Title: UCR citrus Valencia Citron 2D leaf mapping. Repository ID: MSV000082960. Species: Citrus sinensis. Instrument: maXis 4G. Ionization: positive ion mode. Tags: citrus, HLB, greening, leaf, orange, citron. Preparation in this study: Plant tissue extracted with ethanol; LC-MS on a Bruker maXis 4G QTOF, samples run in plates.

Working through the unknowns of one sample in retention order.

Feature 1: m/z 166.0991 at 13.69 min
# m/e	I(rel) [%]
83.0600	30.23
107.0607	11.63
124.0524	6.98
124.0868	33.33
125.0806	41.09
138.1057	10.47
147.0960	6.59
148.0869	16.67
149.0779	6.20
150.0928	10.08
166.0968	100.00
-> Mass differences fit C3H6 to 124.0524. By mass alone: 83.0600 C4H7N2+. No confident formula. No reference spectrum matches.

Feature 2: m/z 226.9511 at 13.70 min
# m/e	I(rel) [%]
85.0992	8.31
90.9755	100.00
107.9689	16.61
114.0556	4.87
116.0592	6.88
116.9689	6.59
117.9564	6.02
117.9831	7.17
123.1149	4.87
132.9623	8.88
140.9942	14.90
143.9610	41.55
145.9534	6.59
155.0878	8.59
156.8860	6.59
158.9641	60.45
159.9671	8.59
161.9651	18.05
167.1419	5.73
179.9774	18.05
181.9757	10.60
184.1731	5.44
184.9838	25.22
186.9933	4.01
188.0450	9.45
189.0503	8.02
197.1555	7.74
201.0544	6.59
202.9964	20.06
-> Reads as inorganic or metal-containing ion.

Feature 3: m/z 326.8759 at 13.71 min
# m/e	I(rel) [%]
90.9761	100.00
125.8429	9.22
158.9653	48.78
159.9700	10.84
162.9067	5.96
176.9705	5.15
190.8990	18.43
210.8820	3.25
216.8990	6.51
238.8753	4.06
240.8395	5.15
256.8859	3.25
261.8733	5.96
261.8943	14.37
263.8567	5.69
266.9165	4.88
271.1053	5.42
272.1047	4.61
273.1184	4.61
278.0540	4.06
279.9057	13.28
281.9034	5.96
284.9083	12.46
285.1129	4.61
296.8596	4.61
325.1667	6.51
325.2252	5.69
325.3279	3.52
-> Reads as inorganic or metal-containing ion.

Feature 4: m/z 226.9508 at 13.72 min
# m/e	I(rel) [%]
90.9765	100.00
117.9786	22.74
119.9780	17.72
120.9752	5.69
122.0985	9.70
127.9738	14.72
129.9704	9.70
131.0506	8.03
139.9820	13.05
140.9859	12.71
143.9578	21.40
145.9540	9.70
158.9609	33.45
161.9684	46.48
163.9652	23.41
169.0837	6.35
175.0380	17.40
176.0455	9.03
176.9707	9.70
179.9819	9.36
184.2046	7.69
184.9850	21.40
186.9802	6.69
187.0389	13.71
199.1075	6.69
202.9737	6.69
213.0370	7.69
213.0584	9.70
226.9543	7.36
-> Reads as inorganic or metal-containing ion.

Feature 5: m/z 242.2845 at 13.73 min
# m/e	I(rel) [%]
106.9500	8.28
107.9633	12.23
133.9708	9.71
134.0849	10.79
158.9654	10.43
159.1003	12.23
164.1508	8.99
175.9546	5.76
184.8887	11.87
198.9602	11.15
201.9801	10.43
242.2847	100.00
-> Ion formula probably C16H36N+.

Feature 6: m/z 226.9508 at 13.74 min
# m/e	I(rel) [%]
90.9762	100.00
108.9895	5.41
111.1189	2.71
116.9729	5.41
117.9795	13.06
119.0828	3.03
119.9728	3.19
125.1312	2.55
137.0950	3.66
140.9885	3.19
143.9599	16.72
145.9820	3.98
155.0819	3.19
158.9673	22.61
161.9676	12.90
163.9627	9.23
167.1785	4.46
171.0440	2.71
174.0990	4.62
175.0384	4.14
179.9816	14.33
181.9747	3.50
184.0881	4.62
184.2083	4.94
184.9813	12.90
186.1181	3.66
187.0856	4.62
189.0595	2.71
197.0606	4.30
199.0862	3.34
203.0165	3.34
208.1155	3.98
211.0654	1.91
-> Reads as inorganic or metal-containing ion. A better scan would help confirm this.

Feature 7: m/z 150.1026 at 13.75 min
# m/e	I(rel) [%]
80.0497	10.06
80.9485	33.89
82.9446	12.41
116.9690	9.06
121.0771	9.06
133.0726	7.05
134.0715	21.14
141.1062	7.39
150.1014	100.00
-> Ion formula C8H12N3+; adduct and structure open. A better scan would help confirm this.

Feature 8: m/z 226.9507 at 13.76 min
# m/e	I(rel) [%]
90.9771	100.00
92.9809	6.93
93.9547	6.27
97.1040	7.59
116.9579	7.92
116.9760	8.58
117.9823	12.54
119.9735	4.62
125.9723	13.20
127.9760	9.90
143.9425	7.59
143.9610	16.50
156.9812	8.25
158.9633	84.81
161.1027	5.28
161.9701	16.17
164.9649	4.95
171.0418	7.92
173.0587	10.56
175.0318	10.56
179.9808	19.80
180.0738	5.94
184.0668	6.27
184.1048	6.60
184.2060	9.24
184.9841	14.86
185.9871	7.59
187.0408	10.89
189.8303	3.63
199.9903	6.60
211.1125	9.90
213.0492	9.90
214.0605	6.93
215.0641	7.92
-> Reads as inorganic or metal-containing ion.

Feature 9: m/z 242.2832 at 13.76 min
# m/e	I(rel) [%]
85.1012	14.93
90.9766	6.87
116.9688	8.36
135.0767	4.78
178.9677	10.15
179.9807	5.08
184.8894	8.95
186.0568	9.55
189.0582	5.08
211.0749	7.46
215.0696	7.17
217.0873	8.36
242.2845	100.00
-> Ion formula probably C16H36N+.

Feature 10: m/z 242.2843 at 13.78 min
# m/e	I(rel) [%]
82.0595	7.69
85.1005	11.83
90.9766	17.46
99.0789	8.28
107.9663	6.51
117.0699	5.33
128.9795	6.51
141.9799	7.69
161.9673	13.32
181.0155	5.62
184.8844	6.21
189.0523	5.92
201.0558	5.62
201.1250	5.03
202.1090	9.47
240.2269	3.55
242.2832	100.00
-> Ion formula probably C16H36N+.

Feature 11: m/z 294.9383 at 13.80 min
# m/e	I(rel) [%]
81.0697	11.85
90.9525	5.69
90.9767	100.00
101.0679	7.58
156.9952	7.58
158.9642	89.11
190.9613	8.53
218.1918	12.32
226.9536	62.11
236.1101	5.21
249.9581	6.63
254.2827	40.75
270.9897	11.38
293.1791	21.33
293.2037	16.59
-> Reads as inorganic or metal-containing ion.

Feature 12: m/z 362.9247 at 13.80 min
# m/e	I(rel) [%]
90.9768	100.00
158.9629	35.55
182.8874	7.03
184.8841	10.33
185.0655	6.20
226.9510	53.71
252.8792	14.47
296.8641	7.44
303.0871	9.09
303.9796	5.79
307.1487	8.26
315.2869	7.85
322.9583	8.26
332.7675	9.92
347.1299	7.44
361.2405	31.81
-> Reads as inorganic or metal-containing ion.

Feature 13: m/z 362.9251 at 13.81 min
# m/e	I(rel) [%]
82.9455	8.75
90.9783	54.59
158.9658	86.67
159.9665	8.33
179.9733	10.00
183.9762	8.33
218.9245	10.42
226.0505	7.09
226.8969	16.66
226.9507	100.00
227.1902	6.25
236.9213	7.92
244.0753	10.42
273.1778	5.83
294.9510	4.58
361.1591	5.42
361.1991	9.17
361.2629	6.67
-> Reads as inorganic or metal-containing ion.

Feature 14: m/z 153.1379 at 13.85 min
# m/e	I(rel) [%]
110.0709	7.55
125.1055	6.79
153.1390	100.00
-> Ion formula probably C9H17N2+. A better scan would help confirm this.

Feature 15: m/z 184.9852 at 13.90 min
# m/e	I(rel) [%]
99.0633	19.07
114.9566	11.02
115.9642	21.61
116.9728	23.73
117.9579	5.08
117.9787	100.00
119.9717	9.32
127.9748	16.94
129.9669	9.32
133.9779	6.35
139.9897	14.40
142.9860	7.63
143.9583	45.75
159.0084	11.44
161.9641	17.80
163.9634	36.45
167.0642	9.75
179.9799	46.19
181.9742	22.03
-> Reads as inorganic or metal-containing ion.
